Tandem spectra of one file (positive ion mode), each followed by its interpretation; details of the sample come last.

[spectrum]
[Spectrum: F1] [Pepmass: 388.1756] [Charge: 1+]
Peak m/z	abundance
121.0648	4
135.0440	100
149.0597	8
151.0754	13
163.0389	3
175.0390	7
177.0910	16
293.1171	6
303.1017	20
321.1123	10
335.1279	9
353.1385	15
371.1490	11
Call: [M+NH4]+ of C21H22O6; best candidate, uncertain: Kusunokinin, COc1ccc(CC2COC(=O)C2Cc2ccc3c(c2)OCO3)cc1OC. Likely class: Furanoid lignans. Estimated probability 0.54. Observed at 319 s.
Annotated peaks: 121.0648: C8H9O+; 135.0440: C8H7O2+; 149.0597: C9H9O2+; 151.0754: C9H11O2+; 175.0390: C10H7O3+; 177.0910: C11H13O2+; 293.1171: C19H17O3+ (C2H9NO3 lost); 303.1017: C20H15O3+ (CH11NO3 lost); 321.1123: C20H17O4+ (CH9NO2 lost); 335.1279: C21H19O4+ (2 H2O + NH3 lost); 353.1385: C21H21O5+ (H2O + NH3 lost); 371.1490: C21H23O6+ (NH3 lost)
Chance of each structure for C21H22O6 [M+NH4]+: Kusunokinin, COc1ccc(CC2COC(=O)C2Cc2ccc3c(c2)OCO3)cc1OC, p=54%; other, p=46%

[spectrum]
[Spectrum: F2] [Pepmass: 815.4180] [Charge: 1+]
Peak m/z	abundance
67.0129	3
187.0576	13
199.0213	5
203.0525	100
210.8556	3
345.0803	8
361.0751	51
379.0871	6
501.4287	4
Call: C42H64NaO14+; most likely C42H64O14 as [M+Na]+. No structure assigned. Estimated probability 0.85. Observed at 328 s.
Annotated peaks: 187.0576: C6H12NaO5+; 199.0213: C6H8NaO6+; 203.0525: C6H12NaO6+; 345.0803: C12H18NaO10+; 361.0751: C12H18NaO11+; 379.0871: C14H19O12+; 501.4287: C31H58NaO3+

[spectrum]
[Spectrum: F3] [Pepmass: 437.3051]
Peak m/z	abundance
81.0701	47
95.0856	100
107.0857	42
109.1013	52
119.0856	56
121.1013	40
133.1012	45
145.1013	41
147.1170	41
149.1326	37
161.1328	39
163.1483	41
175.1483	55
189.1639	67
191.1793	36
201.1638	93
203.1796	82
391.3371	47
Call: The ion is C29H41O3+. A better scan would help confirm this. Estimated probability 0.98. Observed at 330 s.
Annotated peaks: 81.0701: C6H9+; 95.0856: C7H11+; 107.0857: C8H11+; 109.1013: C8H13+; 119.0856: C9H11+; 149.1326: C11H17+; 163.1483: C12H19+; 175.1483: C13H19+; 189.1639: C14H21+; 191.1793: C14H23+; 201.1638: C15H21+; 203.1796: C15H23+

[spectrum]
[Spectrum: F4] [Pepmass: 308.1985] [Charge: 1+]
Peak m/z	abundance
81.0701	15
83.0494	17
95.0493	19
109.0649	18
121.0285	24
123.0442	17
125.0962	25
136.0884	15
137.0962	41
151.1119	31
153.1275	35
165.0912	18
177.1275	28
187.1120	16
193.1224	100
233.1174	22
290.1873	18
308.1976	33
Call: Losses from the precursor: H2O to 290.1873. Fragments with one fitting formula: 165.0912 C10H13O2+, 153.1275 C10H17O+, 151.1119 C10H15O+, 137.0962 C9H13O+, 125.0962 C8H13O+, 123.0442 C7H7O2+, 109.0649 C7H9O+, 95.0493 C6H7O+, 83.0494 C5H7O+, 81.0701 C6H9+. Candidate ion formulas, none certain: C15H31ClNO3+, score 0.16. Observed at 333 s.

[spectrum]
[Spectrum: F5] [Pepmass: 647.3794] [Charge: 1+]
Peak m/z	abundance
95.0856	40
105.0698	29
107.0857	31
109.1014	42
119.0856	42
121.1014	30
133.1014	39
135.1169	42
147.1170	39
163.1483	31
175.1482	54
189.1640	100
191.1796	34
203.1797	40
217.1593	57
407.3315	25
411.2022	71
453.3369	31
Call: C36H55O10+; most likely C36H54O10 as [M+H]+. No structure assigned. Estimated probability 0.82. Observed at 339 s.
Annotated peaks: 95.0856: C7H11+; 105.0698: C8H9+; 107.0857: C8H11+; 109.1014: C8H13+; 119.0856: C9H11+; 163.1483: C12H19+; 175.1482: C13H19+; 189.1640: C14H21+; 191.1796: C14H23+; 203.1797: C15H23+; 217.1593: C15H21O+; 407.3315: C29H43O+; 411.2022: C21H31O8+; 453.3369: C30H45O3+
Chance of each structure for C36H54O10 [M+H]+: CC1(C(=O)O)CCC2(C)CCC3(C)C(=CC(=O)C4C5(C)CCC(OC6OC(C(=O)O)C(O)C(O)C6O)C(C)(C)C5CCC43C)C2C1, p=14%; CC1(C(=O)OC2OC(C(=O)O)C(O)C(O)C2O)CCC2(C)CCC3(C)C(=CC(=O)C4C5(C)CCC(O)C(C)(C)C5CCC43C)C2C1, p=4%; CC1(C)CCC2(C(=O)O)CCC3(C)C(=CCC4C5(C)CCC(OC6OC(C(=O)O)C(O)C(O)C6O)C(C)(C=O)C5CCC43C)C2C1, p=3%; other, p=79%

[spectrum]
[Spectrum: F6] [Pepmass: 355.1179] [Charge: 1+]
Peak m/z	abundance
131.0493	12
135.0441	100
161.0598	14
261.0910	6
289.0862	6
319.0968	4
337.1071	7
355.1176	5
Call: [M+H]+ of C20H18O6, probably Hinokinin, O=C1OCC(Cc2ccc3c(c2)OCO3)C1Cc1ccc2c(c1)OCO2. Likely class: Furanoid lignans. Estimated probability 0.79. Observed at 340 s.
Annotated peaks: 131.0493: C9H7O+; 135.0441: C8H7O2+ methylenedioxybenzyl or methoxybenzoyl; 161.0598: C10H9O2+; 261.0910: C18H13O2+ (C2H6O4 lost); 289.0862: C19H13O3+ (CH6O3 lost); 319.0968: C20H15O4+ (2 H2O lost); 337.1071: C20H17O5+ (H2O lost); 355.1176: C20H19O6+ precursor
Chance of each structure for C20H18O6 [M+H]+: Hinokinin, O=C1OCC(Cc2ccc3c(c2)OCO3)C1Cc1ccc2c(c1)OCO2, p=79%; other, p=21%

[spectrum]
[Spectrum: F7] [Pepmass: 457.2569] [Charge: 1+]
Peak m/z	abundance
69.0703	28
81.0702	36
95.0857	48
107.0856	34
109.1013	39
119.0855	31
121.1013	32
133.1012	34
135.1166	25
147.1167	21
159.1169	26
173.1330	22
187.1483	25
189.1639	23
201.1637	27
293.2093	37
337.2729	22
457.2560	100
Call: C25H38NaO6+; most likely C25H38O6 as [M+Na]+. No structure assigned. Estimated probability 0.74. Observed at 377 s.
Annotated peaks: 69.0703: C5H9+; 81.0702: C6H9+; 95.0857: C7H11+; 107.0856: C8H11+; 109.1013: C8H13+; 119.0855: C9H11+; 187.1483: C14H19+; 189.1639: C14H21+; 201.1637: C15H21+; 293.2093: C16H30NaO3+; 337.2729: C21H37O3+; 457.2560: C25H38NaO6+ precursor

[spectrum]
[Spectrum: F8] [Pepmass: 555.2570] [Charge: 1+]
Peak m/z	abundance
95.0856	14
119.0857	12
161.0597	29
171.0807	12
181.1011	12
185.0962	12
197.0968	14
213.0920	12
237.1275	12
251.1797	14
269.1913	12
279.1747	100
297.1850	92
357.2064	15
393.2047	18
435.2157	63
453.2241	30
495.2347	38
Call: Ion formula probably C29H40NaO9+. Estimated probability 0.85. Observed at 404 s.
Annotated peaks: 95.0856: C7H11+; 119.0857: C9H11+; 161.0597: C10H9O2+; 171.0807: C12H11O+; 181.1011: C14H13+; 185.0962: C13H13O+; 197.0968: C14H13O+; 213.0920: C14H13O2+; 237.1275: C17H17O+; 251.1797: C19H23+; 279.1747: C20H23O+; 297.1850: C20H25O2+; 357.2064: C22H29O4+; 393.2047: C23H30NaO4+; 453.2241: C25H34NaO6+; 495.2347: C27H36NaO7+ (C2H4O2 lost)

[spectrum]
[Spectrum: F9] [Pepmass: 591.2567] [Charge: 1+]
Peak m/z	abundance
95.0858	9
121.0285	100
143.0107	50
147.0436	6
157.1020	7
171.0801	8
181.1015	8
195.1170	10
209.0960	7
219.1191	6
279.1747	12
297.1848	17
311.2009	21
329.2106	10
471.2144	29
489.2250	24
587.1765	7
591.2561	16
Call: Fragments with one fitting formula: 171.0801 C12H11O+, 95.0858 C7H11+. Observed at 405 s.

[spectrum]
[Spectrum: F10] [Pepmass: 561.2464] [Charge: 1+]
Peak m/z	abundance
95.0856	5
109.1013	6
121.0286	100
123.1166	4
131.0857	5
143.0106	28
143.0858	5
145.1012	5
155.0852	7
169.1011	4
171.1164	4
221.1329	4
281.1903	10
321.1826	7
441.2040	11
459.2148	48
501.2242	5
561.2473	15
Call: C31H38NaO8+; most likely C31H38O8 as [M+Na]+. No structure assigned. Likely class: Prenol lipids. Estimated probability 0.99. Observed at 411 s.
Annotated peaks: 95.0856: C7H11+; 109.1013: C8H13+; 121.0286: C7H5O2+; 123.1166: C9H15+; 143.0106: C7H4NaO2+; 143.0858: C11H11+; 155.0852: C12H11+; 169.1011: C13H13+; 281.1903: C20H25O+; 321.1826: C20H26NaO2+; 441.2040: C27H30NaO4+; 459.2148: C27H32NaO5+; 501.2242: C29H34NaO6+ (C2H4O2 lost); 561.2473: C31H38NaO8+ precursor
Chance of each structure for C31H38O8 [M+Na]+: C=CC(=C)CCC1(C)C(C)CCC23C(=CC(OC(=O)c4ccc(O)cc4)CC12)C(OC(C)=O)OC3OC(C)=O (in silico), p=11%; other, p=89%

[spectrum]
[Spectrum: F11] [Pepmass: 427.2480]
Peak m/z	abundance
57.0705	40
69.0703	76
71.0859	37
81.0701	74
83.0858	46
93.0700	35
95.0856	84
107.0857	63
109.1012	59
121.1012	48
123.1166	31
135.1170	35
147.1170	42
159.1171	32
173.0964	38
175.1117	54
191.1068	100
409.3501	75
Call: Ion formula probably C26H35O5+. Estimated probability 0.76. Observed at 422 s.
Annotated peaks: 57.0705: C4H9+; 69.0703: C5H9+; 71.0859: C5H11+; 81.0701: C6H9+; 83.0858: C6H11+; 93.0700: C7H9+; 95.0856: C7H11+; 107.0857: C8H11+; 109.1012: C8H13+; 123.1166: C9H15+; 173.0964: C12H13O+; 175.1117: C12H15O+; 191.1068: C12H15O2+

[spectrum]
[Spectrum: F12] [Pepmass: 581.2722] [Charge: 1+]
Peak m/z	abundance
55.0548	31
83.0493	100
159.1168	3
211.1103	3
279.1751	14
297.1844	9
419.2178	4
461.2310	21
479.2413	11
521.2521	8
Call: Ion formula probably C31H42NaO9+. Estimated probability 0.74. Observed at 434 s.
Annotated peaks: 55.0548: C4H7+; 83.0493: C5H7O+; 279.1751: C20H23O+; 297.1844: C20H25O2+; 461.2310: C27H34NaO5+; 479.2413: C27H36NaO6+; 521.2521: C29H38NaO7+ (C2H4O2 lost)

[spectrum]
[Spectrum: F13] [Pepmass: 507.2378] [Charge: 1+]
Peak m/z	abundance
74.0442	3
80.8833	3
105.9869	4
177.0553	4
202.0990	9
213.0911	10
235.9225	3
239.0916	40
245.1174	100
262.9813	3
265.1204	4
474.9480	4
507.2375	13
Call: Ion formula probably C30H35O7+. Estimated probability 0.55. Observed at 461 s.
Annotated peaks: 177.0553: C10H9O3+; 213.0911: C14H13O2+; 239.0916: C12H15O5+; 245.1174: C15H17O3+; 507.2375: C30H35O7+ precursor

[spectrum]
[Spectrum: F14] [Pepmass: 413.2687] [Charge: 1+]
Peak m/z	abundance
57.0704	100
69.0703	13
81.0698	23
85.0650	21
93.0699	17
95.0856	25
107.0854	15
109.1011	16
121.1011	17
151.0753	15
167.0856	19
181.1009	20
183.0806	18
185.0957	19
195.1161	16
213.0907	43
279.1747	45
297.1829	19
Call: Ion formula probably C26H37O4+. Estimated probability 0.56. Observed at 462 s.
Annotated peaks: 57.0704: C4H9+; 69.0703: C5H9+; 81.0698: C6H9+; 85.0650: C5H9O+; 93.0699: C7H9+; 95.0856: C7H11+; 107.0854: C8H11+; 109.1011: C8H13+; 151.0753: C9H11O2+; 167.0856: C13H11+; 181.1009: C14H13+; 183.0806: C13H11O+; 185.0957: C13H13O+; 195.1161: C15H15+; 213.0907: C14H13O2+; 279.1747: C20H23O+

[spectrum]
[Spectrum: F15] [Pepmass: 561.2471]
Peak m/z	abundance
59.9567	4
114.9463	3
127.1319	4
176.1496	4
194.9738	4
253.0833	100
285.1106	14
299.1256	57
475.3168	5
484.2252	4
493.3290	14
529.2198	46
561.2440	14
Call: C31H38NaO8+; most likely C31H38O8 as [M+Na]+. No structure assigned. Estimated probability 0.70. Observed at 485 s.
Annotated peaks: 253.0833: C14H14NaO3+; 285.1106: C15H18NaO4+; 299.1256: C16H20NaO4+; 529.2198: C30H34NaO7+ (CH4O lost); 561.2440: C31H38NaO8+ precursor
Chance of each structure for C31H38O8 [M+Na]+: Sterhirsutin G, C=C1C(=O)C(OC(=O)C2(C)CC3CC4C(=O)C(O)=C(COC)C4(C)C3C2)=C2CC3CC(C)(C(=O)O)CC3C12C, p=43%; other, p=57%

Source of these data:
Source given for the study: environmental samples
MS platform: Q Exactive
Method: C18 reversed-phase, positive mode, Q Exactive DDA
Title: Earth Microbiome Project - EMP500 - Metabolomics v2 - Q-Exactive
